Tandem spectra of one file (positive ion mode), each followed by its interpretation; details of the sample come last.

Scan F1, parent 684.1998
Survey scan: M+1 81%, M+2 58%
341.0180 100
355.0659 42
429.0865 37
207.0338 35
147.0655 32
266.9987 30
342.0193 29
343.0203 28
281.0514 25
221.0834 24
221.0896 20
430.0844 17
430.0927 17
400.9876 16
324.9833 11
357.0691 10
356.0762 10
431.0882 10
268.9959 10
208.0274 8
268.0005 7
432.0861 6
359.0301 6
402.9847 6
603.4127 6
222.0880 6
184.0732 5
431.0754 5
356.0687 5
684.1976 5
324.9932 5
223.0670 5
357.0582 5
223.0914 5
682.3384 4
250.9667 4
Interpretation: Likely siloxane background ion. RT = 401 s CE 15.

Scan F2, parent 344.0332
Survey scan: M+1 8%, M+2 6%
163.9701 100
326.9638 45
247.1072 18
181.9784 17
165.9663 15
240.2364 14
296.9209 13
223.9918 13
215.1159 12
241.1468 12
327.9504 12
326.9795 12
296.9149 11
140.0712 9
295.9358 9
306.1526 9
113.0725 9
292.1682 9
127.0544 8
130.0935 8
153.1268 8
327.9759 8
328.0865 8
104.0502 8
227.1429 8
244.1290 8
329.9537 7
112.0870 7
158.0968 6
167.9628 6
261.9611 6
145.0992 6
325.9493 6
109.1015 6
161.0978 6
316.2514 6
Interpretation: Precursor loses C6H12O6 to 163.9701. Small ions: 127.0544 C10H7+, 109.1015 C8H13+, 104.0502 C7H6N+. No formula scored well. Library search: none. RT = 508 s CE 15.

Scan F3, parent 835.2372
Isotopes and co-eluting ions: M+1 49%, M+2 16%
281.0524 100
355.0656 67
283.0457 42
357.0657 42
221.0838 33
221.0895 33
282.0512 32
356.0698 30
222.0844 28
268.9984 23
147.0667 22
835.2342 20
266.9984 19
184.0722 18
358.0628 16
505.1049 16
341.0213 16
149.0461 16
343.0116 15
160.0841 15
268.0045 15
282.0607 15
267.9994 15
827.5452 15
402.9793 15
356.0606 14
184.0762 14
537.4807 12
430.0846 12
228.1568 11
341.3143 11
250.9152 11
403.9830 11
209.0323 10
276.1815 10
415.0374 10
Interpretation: Likely siloxane background ion. A better scan would help confirm this. RT = 395 s CE 15.

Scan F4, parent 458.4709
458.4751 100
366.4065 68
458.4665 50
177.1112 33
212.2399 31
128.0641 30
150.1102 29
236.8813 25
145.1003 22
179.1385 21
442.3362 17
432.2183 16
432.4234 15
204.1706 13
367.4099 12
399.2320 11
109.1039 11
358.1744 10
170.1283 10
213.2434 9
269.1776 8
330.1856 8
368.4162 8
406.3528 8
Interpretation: Best ion formula, uncertain: C32H60N+. RT = 17 s CE 15.

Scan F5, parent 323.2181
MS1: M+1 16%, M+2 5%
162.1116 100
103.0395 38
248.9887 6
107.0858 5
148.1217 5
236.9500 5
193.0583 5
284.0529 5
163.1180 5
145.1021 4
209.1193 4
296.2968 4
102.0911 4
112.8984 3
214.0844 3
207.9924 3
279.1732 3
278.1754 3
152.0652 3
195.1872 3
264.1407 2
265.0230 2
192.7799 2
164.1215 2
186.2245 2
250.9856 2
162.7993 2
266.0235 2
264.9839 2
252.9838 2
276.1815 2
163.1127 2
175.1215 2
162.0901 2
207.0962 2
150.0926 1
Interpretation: Possibly a dimer of the ion at 162.1116. Small ions: 107.0858 C8H11+, 103.0395 C4H7O3+. No formula scored well. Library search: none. RT = 580 s CE 15.

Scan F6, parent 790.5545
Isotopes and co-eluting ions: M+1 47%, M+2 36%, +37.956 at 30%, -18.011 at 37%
184.0734 100 C5H15NO4P+
649.5168 13 C36H74O7P+
772.5415 8
790.5466 7
185.0784 7
651.5242 7 C39H71O7+
756.5471 6
125.0016 5
676.4596 4 C35H67NO9P+
166.0624 4 C5H13NO3P+
757.5607 4
119.0850 4
759.5463 3
185.0727 3
651.5076 3
758.5473 2
651.5402 2
514.4009 2
650.5104 2
185.1321 2
594.3699 2
756.5591 2
772.5264 2
773.5663 2
135.0789 2
467.1129 2
650.5272 2
652.5392 2
521.4508 2
603.5185 2
648.4930 2
762.9390 2
757.5392 2
131.8652 2
181.1013 2
354.2788 2
Interpretation: Tentatively the lipid PC 34:2;O2 (C42H80NO10P, [M+H]+). RT = 158 s CE 15.

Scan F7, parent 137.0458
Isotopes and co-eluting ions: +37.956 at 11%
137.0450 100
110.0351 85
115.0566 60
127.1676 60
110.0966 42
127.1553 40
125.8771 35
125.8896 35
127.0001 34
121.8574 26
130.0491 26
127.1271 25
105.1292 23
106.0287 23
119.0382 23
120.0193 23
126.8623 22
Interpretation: C5H5N4O+; most likely C5H4N4O as [M+H]+. No structure assigned. Some main peaks are unassigned, so the spectrum may be mixed. RT = 340 s CE 15.

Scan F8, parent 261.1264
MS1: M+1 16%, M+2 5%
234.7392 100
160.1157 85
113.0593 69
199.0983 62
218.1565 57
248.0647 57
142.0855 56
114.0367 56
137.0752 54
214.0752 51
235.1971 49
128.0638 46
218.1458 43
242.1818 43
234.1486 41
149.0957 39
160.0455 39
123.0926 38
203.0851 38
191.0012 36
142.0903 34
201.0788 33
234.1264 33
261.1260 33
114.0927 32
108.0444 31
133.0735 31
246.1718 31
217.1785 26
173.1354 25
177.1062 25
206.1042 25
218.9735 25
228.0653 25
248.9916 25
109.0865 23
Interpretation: Small ions: 123.0926 C7H11N2+, 114.0927 C6H12NO+. No formula scored well. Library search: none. RT = 570 s CE 15.

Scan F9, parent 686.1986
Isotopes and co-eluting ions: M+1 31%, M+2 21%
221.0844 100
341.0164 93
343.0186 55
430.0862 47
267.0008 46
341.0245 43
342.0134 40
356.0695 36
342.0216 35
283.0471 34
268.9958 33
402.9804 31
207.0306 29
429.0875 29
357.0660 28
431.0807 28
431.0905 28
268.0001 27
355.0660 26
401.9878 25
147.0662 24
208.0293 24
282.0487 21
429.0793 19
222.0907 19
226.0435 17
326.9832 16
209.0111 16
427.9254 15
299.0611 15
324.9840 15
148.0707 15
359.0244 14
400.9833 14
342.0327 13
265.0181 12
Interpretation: Formula candidates: C33H37NO13P+ (100% of fragment height). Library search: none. RT = 593 s CE 15.

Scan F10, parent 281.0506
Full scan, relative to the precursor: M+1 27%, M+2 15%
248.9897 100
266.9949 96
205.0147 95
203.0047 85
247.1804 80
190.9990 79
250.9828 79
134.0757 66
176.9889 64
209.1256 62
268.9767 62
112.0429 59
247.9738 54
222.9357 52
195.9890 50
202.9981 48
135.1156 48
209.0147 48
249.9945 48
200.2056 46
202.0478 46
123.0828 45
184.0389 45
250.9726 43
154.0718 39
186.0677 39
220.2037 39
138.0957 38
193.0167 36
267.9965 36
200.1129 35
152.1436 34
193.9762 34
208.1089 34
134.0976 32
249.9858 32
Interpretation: Precursor loses C6H6 to 203.0047. No formula scored well. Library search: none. RT = 62 s CE 15.

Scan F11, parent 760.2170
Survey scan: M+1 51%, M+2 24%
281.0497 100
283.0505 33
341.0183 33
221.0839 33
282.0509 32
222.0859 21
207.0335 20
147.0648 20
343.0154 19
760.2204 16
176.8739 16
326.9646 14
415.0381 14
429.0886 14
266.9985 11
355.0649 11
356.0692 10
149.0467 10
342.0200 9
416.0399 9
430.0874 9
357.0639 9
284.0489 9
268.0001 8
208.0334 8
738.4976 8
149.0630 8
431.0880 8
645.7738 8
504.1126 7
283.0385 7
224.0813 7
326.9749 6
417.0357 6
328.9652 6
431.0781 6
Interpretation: Likely siloxane background ion. RT = 549 s CE 15.

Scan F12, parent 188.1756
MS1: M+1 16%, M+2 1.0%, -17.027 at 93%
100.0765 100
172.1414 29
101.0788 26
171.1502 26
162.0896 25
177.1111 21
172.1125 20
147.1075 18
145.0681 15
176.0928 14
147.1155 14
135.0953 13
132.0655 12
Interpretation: Precursor loses NH3 to 171.1502. Formula candidates: C9H22N3O+ (24% of fragment height). If right, neutral C9H21N3O, [M+H]+. If C9H22N3O+: fragments: 171.1502 C9H19N2O+, 100.0765 C5H10NO+. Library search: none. RT = 358 s CE 15.

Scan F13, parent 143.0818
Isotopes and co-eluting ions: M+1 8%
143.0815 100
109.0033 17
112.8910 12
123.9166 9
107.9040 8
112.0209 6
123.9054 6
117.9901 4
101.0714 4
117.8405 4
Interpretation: Precursor loses C2H2O to 101.0714. Small ions: 101.0714 C4H9N2O+. No formula scored well. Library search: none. RT = 546 s CE 15.

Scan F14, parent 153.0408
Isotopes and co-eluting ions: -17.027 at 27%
136.0144 100
110.0356 41 C4H4N3O+
141.0675 19
127.1716 17
Interpretation: [M+H]+ of C5H4N4O2; a weak lead is Oxypurinol, O=c1nc2[nH][nH]cc-2c(=O)[nH]1 or something close to it. RT = 520 s CE 15.
Ranked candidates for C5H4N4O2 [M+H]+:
- Oxypurinol, O=c1nc2[nH][nH]cc-2c(=O)[nH]1 48%
- other 52%

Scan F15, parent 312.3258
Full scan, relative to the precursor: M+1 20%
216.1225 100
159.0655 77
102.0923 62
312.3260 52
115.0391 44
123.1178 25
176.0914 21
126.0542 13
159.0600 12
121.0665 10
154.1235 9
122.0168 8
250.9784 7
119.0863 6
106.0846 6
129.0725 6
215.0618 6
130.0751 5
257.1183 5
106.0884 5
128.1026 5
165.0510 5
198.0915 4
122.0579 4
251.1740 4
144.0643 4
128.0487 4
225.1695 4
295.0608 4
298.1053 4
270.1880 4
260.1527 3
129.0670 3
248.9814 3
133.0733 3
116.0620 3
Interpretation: Ion formula C20H42NO+; adduct and structure open. A better scan would help confirm this. Some main peaks are unassigned, so the spectrum may be mixed. RT = 79 s CE 15.

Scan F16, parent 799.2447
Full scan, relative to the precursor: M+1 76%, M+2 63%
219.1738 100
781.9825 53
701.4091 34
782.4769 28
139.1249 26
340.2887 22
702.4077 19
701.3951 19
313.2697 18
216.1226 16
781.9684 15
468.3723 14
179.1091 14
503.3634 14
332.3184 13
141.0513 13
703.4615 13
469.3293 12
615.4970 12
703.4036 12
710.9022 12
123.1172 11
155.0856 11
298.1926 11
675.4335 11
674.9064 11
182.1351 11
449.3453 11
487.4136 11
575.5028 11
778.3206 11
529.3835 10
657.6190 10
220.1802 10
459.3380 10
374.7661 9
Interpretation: Small ions: 155.0856 C12H11+, 123.1172 C9H15+. No formula scored well. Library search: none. RT = 70 s CE 15.

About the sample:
Instrument: Waters SYNAPT G2-S
